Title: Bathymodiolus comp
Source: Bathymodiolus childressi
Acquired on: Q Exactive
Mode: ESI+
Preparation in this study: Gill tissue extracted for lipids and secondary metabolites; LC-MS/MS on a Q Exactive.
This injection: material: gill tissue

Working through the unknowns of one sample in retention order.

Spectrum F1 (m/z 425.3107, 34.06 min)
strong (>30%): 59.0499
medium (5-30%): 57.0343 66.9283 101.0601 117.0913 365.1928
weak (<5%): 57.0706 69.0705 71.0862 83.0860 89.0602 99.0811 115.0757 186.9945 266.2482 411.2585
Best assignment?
[M+H]+ of C21H44O8, probably PPG (7), CC(O)COC(C)COC(C)COC(C)COC(C)COC(C)COC(C)CO.
Chance of each structure for C21H44O8 [M+H]+: PPG (7), CC(O)COC(C)COC(C)COC(C)COC(C)COC(C)COC(C)CO 0.71; something else 0.29
Fragment ions: m/z 117.0913 C6H13O2+; m/z 101.0601 C5H9O2+; m/z 59.0499 C3H7O+; m/z 57.0706 C4H9+; m/z 57.0343 C3H5O+

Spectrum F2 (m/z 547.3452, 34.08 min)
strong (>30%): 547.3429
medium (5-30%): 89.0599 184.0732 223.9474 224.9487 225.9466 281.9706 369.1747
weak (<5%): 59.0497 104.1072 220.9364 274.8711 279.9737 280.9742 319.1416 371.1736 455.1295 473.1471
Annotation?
Fragments with one fitting formula: 104.1072 C5H14NO+, 89.0599 C4H9O2+, 59.0497 C3H7O+. Commonly read as 104.1072 (choline), 89.0599 (polyethylene glycol unit), though other structures fit.

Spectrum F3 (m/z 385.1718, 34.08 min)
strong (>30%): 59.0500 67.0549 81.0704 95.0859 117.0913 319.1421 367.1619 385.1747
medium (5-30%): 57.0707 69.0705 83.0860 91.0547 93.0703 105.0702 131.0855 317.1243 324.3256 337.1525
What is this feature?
Precursor loses H2O to 367.1619. Fragments with one fitting formula: 131.0855 C10H11+, 117.0913 C6H13O2+, 105.0702 C8H9+, 95.0859 C7H11+, 93.0703 C7H9+, 91.0547 C7H7+, 83.0860 C6H11+, 81.0704 C6H9+, 69.0705 C5H9+, 67.0549 C5H7+. Commonly read as 91.0547 (benzyl or tropylium), though other structures fit.

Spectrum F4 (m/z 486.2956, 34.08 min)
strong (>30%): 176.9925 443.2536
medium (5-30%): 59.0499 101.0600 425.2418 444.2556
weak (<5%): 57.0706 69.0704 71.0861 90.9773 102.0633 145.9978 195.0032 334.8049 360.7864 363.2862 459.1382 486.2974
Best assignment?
Probably LPE O-18:2, C23H46NO6P, as [M+Na]+.
Fragment ions: m/z 486.2974 precursor; m/z 443.2536 C21H41NaO6P+ loss of C2H5N; m/z 195.0032 C3H9NaO6P+; m/z 176.9925 C3H7NaO5P+; m/z 101.0600 C5H9O2+; m/z 59.0499 C3H7O+

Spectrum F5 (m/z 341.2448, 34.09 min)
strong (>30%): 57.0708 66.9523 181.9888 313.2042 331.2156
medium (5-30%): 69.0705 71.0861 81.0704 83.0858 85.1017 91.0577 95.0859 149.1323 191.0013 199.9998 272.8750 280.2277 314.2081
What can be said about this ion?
Ion formula probably C21H34NaO2+. Another ion of the same compound would help confirm this.

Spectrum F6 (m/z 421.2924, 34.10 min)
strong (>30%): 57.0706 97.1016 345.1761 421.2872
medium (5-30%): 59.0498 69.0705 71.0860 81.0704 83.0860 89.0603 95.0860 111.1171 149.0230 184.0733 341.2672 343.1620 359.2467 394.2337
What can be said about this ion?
Fragments with one fitting formula: 111.1171 C8H15+, 97.1016 C7H13+, 95.0860 C7H11+, 89.0603 C4H9O2+, 83.0860 C6H11+, 81.0704 C6H9+, 71.0860 C5H11+, 69.0705 C5H9+, 59.0498 C3H7O+, 57.0706 C4H9+. Commonly read as 89.0603 (polyethylene glycol unit), though other structures fit.

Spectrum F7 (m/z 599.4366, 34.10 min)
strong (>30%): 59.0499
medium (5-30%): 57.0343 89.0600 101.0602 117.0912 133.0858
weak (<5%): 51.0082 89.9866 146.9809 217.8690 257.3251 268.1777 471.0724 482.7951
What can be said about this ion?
Tentatively CC(O)COC(C)COC(C)COC(C)COC(C)COCC(C)OCC(C)OCC(C)OCC(C)OCC(C)O or a related isomer (C30H62O11, [M+H]+).
Chance of each structure for C30H62O11 [M+H]+: PPG (10), CC(O)COC(C)COC(C)COC(C)COC(C)COC(C)COC(C)COC(C)COC(C)COC(C)CO 0.30; CC(O)COC(C)COC(C)COC(C)COC(C)COCC(C)OCC(C)OCC(C)OCC(C)OCC(C)O 0.13; something else 0.57
Fragment ions: m/z 133.0858 C6H13O3+; m/z 117.0912 C6H13O2+; m/z 101.0602 C5H9O2+; m/z 89.0600 C4H9O2+; m/z 59.0499 C3H7O+; m/z 57.0343 C3H5O+

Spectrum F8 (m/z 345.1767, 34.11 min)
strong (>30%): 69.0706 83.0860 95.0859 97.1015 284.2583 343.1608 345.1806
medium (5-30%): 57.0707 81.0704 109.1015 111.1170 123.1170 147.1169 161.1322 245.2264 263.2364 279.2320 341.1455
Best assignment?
Fragments with one fitting formula: 147.1169 C11H15+, 123.1170 C9H15+, 111.1170 C8H15+, 109.1015 C8H13+, 97.1015 C7H13+, 95.0859 C7H11+, 83.0860 C6H11+, 81.0704 C6H9+, 69.0706 C5H9+.
